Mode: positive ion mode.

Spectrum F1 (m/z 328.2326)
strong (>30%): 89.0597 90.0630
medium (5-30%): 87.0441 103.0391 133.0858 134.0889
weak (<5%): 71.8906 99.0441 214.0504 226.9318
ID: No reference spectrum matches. Formula: undetermined. Low-mass fragments fit 103.0391 C4H7O3+, 89.0597 C4H9O2+, 87.0441 C4H7O2+. Often a marker: 89.0597 (polyethylene glycol unit); isomers are possible. Elutes at 80 s.

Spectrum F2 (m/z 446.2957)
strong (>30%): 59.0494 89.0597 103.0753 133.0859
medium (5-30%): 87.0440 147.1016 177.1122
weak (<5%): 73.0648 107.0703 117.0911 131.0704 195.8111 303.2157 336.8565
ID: [M+NH4]+ of C19H40O10, probably nonaethylene glycol monomethyl ether, COCCOCCOCCOCCOCCOCCOCCOCCOCCO. Likely class: Organooxygen compounds. (p = 0.74). Elutes at 79 s.
Annotated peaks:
- 177.1122 C8H17O4+
- 147.1016 C7H15O3+
- 133.0859 C6H13O3+
- 103.0753 C5H11O2+
- 89.0597 C4H9O2+
- 87.0440 C4H7O2+
- 59.0494 C3H7O+
Chance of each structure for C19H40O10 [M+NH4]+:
- nonaethylene glycol monomethyl ether, COCCOCCOCCOCCOCCOCCOCCOCCOCCO: 0.74
- not listed: 0.26

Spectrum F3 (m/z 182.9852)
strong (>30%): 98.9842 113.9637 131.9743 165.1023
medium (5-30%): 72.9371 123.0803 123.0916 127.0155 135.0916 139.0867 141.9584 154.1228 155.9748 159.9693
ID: Reads as inorganic or metal-containing ion. (p = 0.80). Elutes at 86 s.

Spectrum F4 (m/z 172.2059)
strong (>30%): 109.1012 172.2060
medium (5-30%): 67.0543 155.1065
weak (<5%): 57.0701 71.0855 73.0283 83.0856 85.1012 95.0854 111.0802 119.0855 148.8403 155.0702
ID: The ion is C11H26N+. Elutes at 85 s.

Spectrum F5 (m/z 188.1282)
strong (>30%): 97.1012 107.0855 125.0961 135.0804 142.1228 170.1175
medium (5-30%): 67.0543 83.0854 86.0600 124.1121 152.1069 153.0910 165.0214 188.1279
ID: Tentatively 9-amino-9-oxononanoic acid, NC(=O)CCCCCCCC(=O)O (C9H17NO3, [M+H]+). Likely class: Fatty Acyls. (p = 0.52). Elutes at 80 s.
Annotated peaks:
- 188.1279 C9H18NO3+ (precursor)
- 170.1175 C9H16NO2+ (loss of H2O)
- 153.0910 C9H13O2+ (loss of H2O + NH3)
- 152.1069 C9H14NO+ (loss of 2 H2O)
- 142.1228 C8H16NO+ (loss of CH2O2)
- 135.0804 C9H11O+ (loss of 2 H2O + NH3)
- 125.0961 C8H13O+ (loss of CH5NO2)
- 124.1121 C8H14N+ (loss of CH2O2 + H2O)
- 107.0855 C8H11+ (loss of CH7NO3)
- 97.1012 C7H13+ (loss of C2H5NO3)
- 86.0600 C4H8NO+ (loss of C5H10O2)
- 83.0854 C6H11+ (loss of C3H7NO3)
- 67.0543 C5H7+ (loss of C4H11NO3)
Chance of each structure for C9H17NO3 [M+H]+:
- 9-amino-9-oxononanoic acid, NC(=O)CCCCCCCC(=O)O: 0.52
- 8-amino-7-oxononanoic acid, CC(N)C(=O)CCCCCC(=O)O: 0.07
- 8-amino-2-methyl-8-oxooctanoic acid, CC(CCCCCC(N)=O)C(=O)O: 0.05
- not listed: 0.36

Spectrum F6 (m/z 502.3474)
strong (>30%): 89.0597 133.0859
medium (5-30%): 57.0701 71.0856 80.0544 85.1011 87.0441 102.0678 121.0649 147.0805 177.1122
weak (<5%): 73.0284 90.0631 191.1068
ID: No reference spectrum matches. Formula: undetermined. Low-mass fragments fit 133.0859 C6H13O3+, 121.0649 C8H9O+, 89.0597 C4H9O2+, 87.0441 C4H7O2+, 85.1011 C6H13+, 71.0856 C5H11+, 57.0701 C4H9+. Often a marker: 133.0859 (polyethylene glycol unit), 89.0597 (polyethylene glycol unit); isomers are possible. Elutes at 78 s.

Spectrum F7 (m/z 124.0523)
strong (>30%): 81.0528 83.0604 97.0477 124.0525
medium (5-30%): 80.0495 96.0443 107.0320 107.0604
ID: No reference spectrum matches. Formula: undetermined. Low-mass fragments fit 96.0443 C5H6NO+, 80.0495 C5H6N+. Elutes at 84 s.

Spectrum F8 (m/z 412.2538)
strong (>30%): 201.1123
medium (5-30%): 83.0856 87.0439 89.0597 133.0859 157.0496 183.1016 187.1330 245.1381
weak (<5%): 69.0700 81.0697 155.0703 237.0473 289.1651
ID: Ion C18H38NO9+, likely [M+NH4]+ of C18H34O9; structure open. (p = 0.89). Elutes at 80 s.
Annotated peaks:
- 201.1123 C10H17O4+
- 187.1330 C10H19O3+
- 183.1016 C10H15O3+
- 157.0496 C7H9O4+
- 155.0703 C8H11O3+
- 133.0859 C6H13O3+
- 89.0597 C4H9O2+
- 87.0439 C4H7O2+
- 83.0856 C6H11+
- 69.0700 C5H9+
Chance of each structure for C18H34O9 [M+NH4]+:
- O=C(O)CCCCCCC(=O)OCCOCCOCCOCCOCCO (in silico): 0.20
- not listed: 0.80

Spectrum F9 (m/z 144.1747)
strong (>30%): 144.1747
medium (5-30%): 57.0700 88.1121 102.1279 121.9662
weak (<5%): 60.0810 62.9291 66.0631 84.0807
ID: Ion C9H22N+, likely [M+H]+ of C9H21N; structure open. Likely class: Organonitrogen compounds. (p = 0.89). Elutes at 86 s.
Annotated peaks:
- 144.1747 C9H22N+ (precursor)
- 102.1279 C6H16N+ (loss of C3H6)
- 88.1121 C5H14N+ (loss of C4H8)
- 60.0810 C3H10N+ (loss of C6H12)
- 57.0700 C4H9+ (loss of C5H13N)
Chance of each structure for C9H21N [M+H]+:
- Tripropylamine, CCCN(CCC)CCC: 0.09
- N-ethyl-N-propylbutan-1-amine, CCCCN(CC)CCC (in silico): 0.05
- not listed: 0.86

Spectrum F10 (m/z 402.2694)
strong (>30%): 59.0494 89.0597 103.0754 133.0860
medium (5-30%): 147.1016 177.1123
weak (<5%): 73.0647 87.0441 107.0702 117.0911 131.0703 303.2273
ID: Tentatively COCCOCCOCCOCCOCCOCCOCCOCCO (C17H36O9, [M+NH4]+). Likely class: Organooxygen compounds. (p = 0.70). Elutes at 78 s.
Annotated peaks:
- 177.1123 C8H17O4+
- 147.1016 C7H15O3+
- 133.0860 C6H13O3+
- 103.0754 C5H11O2+
- 89.0597 C4H9O2+
- 87.0441 C4H7O2+
- 59.0494 C3H7O+
Chance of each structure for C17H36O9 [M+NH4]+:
- COCCOCCOCCOCCOCCOCCOCCOCCO: 0.70
- not listed: 0.30

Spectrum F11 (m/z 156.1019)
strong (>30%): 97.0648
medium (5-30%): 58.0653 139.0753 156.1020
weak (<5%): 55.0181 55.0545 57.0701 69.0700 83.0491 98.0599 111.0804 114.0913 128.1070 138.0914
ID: Tentatively Bemegride, CCC1(C)CC(=O)NC(=O)C1 (C8H13NO2, [M+H]+). (p = 0.59). Elutes at 79 s.
Annotated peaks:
- 156.1020 C8H14NO2+ (precursor)
- 139.0753 C8H11O2+ (loss of NH3)
- 97.0648 C6H9O+ (loss of C2H5NO)
- 58.0653 C3H8N+ (loss of C5H6O2)
Chance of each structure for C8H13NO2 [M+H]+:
- Bemegride, CCC1(C)CC(=O)NC(=O)C1: 0.59
- 4-propan-2-ylpiperidine-2,6-dione, CC(C)C1CC(=O)NC(=O)C1: 0.07
- 3-ethyl-4-methylpiperidine-2,6-dione, CCC1C(=O)NC(=O)CC1C: 0.04
- 4,4-dimethylazepane-2,7-dione, CC1(C)CCC(=O)NC(=O)C1: 0.03
- not listed: 0.27

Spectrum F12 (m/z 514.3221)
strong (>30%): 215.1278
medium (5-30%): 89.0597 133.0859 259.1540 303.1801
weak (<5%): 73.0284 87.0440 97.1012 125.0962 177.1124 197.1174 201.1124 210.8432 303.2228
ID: Ion C23H48NO11+, likely [M+NH4]+ of C23H44O11; structure open. (p = 0.87). Elutes at 80 s.
Annotated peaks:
- 259.1540 C13H23O5+
- 215.1278 C11H19O4+
- 133.0859 C6H13O3+
- 89.0597 C4H9O2+
Chance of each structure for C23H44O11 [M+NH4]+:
- O=C(O)CCCCCCCC(=O)OCCOCCOCCOCCOCCOCCOCCO (in silico): 0.15
- O=C(CCCCCCCC(=O)OCCOCCOCCOCCO)OCCOCCOCCO (in silico): 0.07
- not listed: 0.78

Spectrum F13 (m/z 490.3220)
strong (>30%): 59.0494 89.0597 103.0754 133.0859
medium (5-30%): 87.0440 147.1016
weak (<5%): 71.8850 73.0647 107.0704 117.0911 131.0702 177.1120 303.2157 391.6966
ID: [M+NH4]+ of C21H44O11, probably COCCOCCOCCOCCOCCOCCOCCOCCOCCOCCO. Likely class: Organooxygen compounds. (p = 0.73). Elutes at 80 s.
Annotated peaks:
- 177.1120 C8H17O4+
- 147.1016 C7H15O3+
- 133.0859 C6H13O3+
- 103.0754 C5H11O2+
- 89.0597 C4H9O2+
- 87.0440 C4H7O2+
- 59.0494 C3H7O+
Chance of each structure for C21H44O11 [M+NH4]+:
- COCCOCCOCCOCCOCCOCCOCCOCCOCCOCCO: 0.73
- not listed: 0.27

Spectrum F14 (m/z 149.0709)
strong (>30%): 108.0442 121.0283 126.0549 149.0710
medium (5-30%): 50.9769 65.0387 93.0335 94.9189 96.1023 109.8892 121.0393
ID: The ion is C8H9N2O+. Another ion of the same compound would help confirm this. Elutes at 86 s.

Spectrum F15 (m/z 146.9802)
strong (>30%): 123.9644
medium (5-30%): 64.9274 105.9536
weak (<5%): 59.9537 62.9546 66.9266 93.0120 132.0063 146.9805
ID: Reads as magnesium adduct ion (MgC2H4N2O2Cl+). (p = 0.69). Elutes at 84 s.

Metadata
Source: Komagataella phaffii
Instrument: Q Exactive HF
Method: HILIC BEH Amide, positive mode, Q Exactive HF, ddMS2
Study: Komagataella phaffii metabolites BEH Amide 10mM HCOONH4 17min
